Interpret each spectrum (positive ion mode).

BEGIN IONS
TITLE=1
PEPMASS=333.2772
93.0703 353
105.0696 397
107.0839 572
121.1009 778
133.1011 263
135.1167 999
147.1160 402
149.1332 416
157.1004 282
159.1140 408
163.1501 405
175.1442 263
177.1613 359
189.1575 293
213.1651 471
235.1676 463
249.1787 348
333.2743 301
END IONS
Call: The ion is C22H37O2+. Much of the strong signal is not assigned to this ion. Retention time: 11.6 min.

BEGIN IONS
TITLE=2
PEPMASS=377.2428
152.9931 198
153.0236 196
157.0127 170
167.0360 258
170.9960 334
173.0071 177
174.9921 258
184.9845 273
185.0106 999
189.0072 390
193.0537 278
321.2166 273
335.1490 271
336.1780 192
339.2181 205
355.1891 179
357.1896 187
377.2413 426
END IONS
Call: Tentative composition C21H33N2O4+. Much of the strong signal is not assigned to this ion. Retention time: 11.6 min.

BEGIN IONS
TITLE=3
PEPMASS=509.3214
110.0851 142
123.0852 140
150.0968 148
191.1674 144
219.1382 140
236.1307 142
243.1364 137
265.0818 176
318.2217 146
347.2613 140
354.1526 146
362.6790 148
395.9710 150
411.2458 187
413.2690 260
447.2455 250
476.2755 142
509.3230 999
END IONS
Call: Tentative composition C30H46NaO5+. This ion alone may not settle the call. Much of the strong signal is not assigned to this ion. Retention time: 6.6 min.

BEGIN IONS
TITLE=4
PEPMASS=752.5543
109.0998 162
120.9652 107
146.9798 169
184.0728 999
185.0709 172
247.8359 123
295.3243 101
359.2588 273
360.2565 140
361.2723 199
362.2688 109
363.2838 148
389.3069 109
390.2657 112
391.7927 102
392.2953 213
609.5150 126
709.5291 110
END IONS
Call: Tentative composition C43H79NO7P+. (p = 0.75). Retention time: 13.1 min.
Assigned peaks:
- 109.0998 C8H13+
- 184.0728 C5H15NO4P+
- 359.2588 C23H35O3+
- 361.2723 C23H37O3+
- 362.2688 C22H36NO3+
- 390.2657 C23H36NO4+
- 392.2953 C27H38NO+

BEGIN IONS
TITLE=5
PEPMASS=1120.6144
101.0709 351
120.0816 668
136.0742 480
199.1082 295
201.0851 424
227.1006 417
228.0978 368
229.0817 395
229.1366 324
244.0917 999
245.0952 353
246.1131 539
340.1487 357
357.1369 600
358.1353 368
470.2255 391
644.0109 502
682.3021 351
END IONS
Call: Fragments with one fitting formula: 120.0816 C8H10N+, 101.0709 C4H9N2O+. Possible markers: 120.0816 (phenylalanine immonium). Retention time: 7.2 min.

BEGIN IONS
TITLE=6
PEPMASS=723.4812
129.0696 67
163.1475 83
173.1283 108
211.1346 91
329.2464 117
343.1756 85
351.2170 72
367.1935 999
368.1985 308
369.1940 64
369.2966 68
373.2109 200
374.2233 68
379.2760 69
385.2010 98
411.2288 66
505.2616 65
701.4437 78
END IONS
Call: Fragments with one fitting formula: 163.1475 C12H19+, 129.0696 C10H9+. Retention time: 10.8 min.

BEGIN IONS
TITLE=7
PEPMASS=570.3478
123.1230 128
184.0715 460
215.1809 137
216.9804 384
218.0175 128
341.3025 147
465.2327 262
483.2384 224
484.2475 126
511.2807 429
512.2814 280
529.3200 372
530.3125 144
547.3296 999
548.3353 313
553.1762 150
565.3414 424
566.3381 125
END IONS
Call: Tentative composition C28H54NNaO7P+. A better scan would help confirm this. Much of the strong signal is not assigned to this ion. Retention time: 9.3 min.

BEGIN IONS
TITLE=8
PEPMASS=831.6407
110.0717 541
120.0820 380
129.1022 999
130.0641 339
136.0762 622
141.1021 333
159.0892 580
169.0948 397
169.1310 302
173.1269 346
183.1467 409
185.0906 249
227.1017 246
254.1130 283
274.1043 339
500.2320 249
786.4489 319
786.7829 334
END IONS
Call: Fragments with one fitting formula: 136.0762 C8H10NO+. Possible markers: 136.0762 (tyrosine immonium). Retention time: 6.4 min.

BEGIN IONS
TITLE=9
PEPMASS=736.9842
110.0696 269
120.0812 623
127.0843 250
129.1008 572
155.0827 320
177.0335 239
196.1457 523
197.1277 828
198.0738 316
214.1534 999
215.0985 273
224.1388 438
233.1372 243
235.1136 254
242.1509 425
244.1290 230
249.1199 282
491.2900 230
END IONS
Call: Fragments with one fitting formula: 120.0812 C8H10N+. Possible markers: 120.0812 (phenylalanine immonium). Retention time: 4.7 min.

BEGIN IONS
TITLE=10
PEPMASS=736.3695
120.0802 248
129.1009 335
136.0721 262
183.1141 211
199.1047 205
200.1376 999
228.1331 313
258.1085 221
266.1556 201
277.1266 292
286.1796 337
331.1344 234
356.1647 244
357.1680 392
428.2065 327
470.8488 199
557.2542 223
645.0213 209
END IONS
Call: Fragments with one fitting formula: 120.0802 C8H10N+. Possible markers: 120.0802 (phenylalanine immonium). Retention time: 4.1 min.

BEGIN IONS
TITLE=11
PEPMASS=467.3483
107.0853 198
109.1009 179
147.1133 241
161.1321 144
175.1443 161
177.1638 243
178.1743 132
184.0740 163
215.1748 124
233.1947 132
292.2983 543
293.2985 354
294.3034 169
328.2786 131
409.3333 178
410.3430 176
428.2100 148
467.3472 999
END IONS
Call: Fragments with one fitting formula: 161.1321 C12H17+, 109.1009 C8H13+, 107.0853 C8H11+. Retention time: 9.3 min.

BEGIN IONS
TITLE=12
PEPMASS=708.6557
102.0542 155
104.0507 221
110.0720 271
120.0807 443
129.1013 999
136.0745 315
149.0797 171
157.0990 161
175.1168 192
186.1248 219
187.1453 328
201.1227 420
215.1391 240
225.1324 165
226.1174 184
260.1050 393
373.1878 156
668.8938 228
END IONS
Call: Fragments with one fitting formula: 120.0807 C8H10N+, 102.0542 C4H8NO2+. Possible markers: 120.0807 (phenylalanine immonium). Retention time: 5.4 min.

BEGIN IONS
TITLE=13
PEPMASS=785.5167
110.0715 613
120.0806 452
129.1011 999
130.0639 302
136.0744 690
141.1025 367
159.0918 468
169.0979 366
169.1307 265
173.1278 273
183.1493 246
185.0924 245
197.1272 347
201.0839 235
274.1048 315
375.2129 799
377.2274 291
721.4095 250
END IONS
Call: Fragments with one fitting formula: 141.1025 C7H13N2O+, 120.0806 C8H10N+. Possible markers: 120.0806 (phenylalanine immonium). Retention time: 6.4 min.

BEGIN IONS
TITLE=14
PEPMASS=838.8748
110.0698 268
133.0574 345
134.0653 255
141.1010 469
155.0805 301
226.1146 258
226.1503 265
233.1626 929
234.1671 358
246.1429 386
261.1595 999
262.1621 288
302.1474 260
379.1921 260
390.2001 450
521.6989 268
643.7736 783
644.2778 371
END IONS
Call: Not annotated. Retention time: 4.5 min.

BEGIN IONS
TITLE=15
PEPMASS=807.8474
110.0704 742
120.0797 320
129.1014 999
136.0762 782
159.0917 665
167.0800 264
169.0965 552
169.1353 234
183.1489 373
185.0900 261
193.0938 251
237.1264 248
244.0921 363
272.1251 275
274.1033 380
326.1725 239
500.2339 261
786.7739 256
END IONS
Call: Fragments with one fitting formula: 136.0762 C8H10NO+, 110.0704 C5H8N3+. Possible markers: 136.0762 (tyrosine immonium), 110.0704 (histidine immonium). Retention time: 6.5 min.

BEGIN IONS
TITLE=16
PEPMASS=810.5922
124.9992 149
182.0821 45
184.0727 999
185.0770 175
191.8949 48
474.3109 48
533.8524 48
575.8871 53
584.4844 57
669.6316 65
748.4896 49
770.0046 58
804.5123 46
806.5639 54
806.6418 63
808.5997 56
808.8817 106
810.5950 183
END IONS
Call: Likely formula C46H84NO8P ([M+H]+, ion C46H85NO8P+). Class: Glycerophospholipids. A better scan would help confirm this. (p = 0.91). Retention time: 13.9 min.
Assigned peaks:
- 124.9992 C2H6O4P+
- 182.0821 C9H12NO3+
- 184.0727 C5H15NO4P+
- 810.5950 precursor

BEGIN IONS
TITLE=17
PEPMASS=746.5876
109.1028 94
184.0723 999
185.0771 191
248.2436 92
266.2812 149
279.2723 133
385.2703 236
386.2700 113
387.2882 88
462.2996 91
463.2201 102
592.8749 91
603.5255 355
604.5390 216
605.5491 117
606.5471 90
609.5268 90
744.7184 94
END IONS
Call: No annotation. Retention time: 13.7 min.

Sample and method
Species: Mus musculus
Acquired on: maXis
Preparation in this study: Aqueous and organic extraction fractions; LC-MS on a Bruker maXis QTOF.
Extract: aqueous
Study: Mouse dataset
Repository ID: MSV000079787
